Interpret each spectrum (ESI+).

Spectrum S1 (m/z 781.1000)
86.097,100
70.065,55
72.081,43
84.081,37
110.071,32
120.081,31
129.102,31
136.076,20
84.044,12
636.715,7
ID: By mass alone: 136.076 C8H10NO+, 120.081 C8H10N+, 110.071 C5H8N3+, 86.097 C5H12N+, 84.081 C5H10N+, 84.044 C4H6NO+, 72.081 C4H10N+, 70.065 C4H8N+. No formula scored well. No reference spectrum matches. RT 5.9 min.

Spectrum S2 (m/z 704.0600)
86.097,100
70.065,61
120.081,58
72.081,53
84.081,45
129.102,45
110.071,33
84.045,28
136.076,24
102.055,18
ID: By mass alone: 136.076 C8H10NO+, 120.081 C8H10N+, 110.071 C5H8N3+, 102.055 C4H8NO2+, 86.097 C5H12N+, 84.081 C5H10N+, 84.045 C4H6NO+, 72.081 C4H10N+, 70.065 C4H8N+. No formula scored well. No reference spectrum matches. RT 5.2 min.

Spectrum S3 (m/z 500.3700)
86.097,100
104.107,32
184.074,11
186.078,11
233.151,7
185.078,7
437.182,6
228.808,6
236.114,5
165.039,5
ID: Best ion formula, uncertain: C24H55NO7P+. This ion alone may not settle the call. Estimated probability 0.51. RT 6.5 min.
Assigned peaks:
- 184.074 C5H15NO4P+
- 104.107 C5H14NO+
- 86.097 C5H12N+

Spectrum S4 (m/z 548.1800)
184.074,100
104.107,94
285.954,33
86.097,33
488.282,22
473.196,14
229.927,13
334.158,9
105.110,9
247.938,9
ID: By mass alone: 104.107 C5H14NO+, 86.097 C5H12N+. No formula scored well. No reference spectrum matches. RT 6.8 min.

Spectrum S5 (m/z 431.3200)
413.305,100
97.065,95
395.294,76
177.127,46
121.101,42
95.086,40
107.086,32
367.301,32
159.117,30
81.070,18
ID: By mass alone: 159.117 C12H15+, 121.101 C9H13+, 107.086 C8H11+, 97.065 C6H9O+, 95.086 C7H11+, 81.070 C6H9+. No formula scored well. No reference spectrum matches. RT 5.3 min.

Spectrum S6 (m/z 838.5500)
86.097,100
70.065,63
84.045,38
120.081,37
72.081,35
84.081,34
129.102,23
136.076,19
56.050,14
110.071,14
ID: By mass alone: 136.076 C8H10NO+, 120.081 C8H10N+, 110.071 C5H8N3+, 86.097 C5H12N+, 84.081 C5H10N+, 84.045 C4H6NO+, 72.081 C4H10N+, 70.065 C4H8N+, 56.050 C3H6N+. No formula scored well. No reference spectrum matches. RT 5.3 min.

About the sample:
Organism: Mus musculus
Mass spectrometer: Q Exactive
This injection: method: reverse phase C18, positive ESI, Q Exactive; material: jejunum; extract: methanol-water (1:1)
Title: ABX 3D Mouse Plates 1-16
Tags: 3DMouse
Accession: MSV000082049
